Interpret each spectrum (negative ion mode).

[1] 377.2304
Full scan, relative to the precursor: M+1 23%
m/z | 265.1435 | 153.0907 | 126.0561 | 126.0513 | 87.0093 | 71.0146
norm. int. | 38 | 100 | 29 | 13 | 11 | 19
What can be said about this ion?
Best ion formula, uncertain: C22H33O5-. This scan alone may not settle the call. Observed at 118 s. Collision energy 30.

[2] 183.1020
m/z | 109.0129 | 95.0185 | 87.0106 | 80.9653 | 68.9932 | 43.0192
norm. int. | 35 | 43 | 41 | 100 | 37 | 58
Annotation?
Composition C10H15O3-; not identified further. Possibly formed in the source. Some main peaks are unassigned, so the spectrum may be mixed. The spectrum may be mixed. Observed at 118 s. Collision energy 30.

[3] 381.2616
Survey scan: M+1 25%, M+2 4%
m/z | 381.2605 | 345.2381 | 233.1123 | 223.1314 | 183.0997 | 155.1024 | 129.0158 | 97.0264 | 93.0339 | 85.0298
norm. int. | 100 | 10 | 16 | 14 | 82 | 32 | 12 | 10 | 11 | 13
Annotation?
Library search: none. No formula scored well. Small ions: 85.0298 C4H5O2-. Observed at 118 s. Collision energy 30.

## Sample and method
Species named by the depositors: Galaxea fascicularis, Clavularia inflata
Acquired on: ABI Sciex 6600 TripleTOF
Treatment: control (27 °C)
Material: whole coral holobiont
Time: 72 h
Method: HILIC, negative mode
Sample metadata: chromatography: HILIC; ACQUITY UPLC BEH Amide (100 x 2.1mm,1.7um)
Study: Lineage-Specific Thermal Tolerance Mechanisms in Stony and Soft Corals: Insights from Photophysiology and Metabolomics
